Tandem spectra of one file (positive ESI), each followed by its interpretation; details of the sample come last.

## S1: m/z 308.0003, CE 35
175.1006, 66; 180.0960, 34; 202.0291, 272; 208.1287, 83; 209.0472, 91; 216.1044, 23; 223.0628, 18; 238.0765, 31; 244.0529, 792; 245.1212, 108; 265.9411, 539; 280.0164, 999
Likely inorganic or metal-containing ion. This scan alone may not settle the call. Confidence 0.78. Eluted at 57 s.

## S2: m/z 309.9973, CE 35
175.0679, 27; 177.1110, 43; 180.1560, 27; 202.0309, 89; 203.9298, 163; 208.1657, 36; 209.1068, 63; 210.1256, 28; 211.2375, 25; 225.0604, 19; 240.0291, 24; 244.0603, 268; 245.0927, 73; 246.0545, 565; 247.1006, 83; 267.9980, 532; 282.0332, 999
Likely inorganic or metal-containing ion. This scan alone may not settle the call. Confidence 0.78. Eluted at 58 s.

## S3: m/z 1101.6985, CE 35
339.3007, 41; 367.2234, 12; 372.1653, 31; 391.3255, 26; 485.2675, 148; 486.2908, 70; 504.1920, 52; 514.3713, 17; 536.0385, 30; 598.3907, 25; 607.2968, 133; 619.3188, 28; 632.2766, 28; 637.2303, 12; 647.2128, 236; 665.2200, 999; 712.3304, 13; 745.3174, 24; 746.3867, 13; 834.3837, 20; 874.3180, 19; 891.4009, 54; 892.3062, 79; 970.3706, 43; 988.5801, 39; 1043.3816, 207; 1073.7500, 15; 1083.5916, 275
C60H93N8O11+; most likely C60H92N8O11 as [M+H]+. No structure assigned. This scan alone may not settle the call. Confidence 0.89. Eluted at 58 s.
Ranked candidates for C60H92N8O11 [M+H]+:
Aureobasidin A, CCC(C)C1NC(=O)C2CCCN2C(=O)C(Cc2ccccc2)N(C)C(=O)C(Cc2ccccc2)NC(=O)C(C(C)C)N(C)C(=O)C(C(C)CC)OC(=O)C(C(C)(C)O)N(C)C(=O)C(CC(C)C)NC(=O)C(C(C)C)N(C)C1=O: 0.30
CCC(C)C1OC(=O)C(C(C)(C)O)N(C)C(=O)C(CC(C)C)NC(=O)C(C(C)C)N(C)C(=O)C(CC(C)C)NC(=O)C2CCCN2C(=O)C(Cc2ccccc2)N(C)C(=O)C(Cc2ccccc2)NC(=O)C(C(C)C)N(C)C1=O: 0.03
none of these: 0.67
Assigned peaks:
665.2200 = C31H33N6O11+
647.2128 = C31H31N6O10+

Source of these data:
Organism listed for the study: Brassica oleracea var. capitata
MS platform: LTQ-FT (Thermo Fisher Scientific)
This injection: organism: Brassica oleracea var. capitata; tissue: leaf; cultivar: YR Tenkuu
Title: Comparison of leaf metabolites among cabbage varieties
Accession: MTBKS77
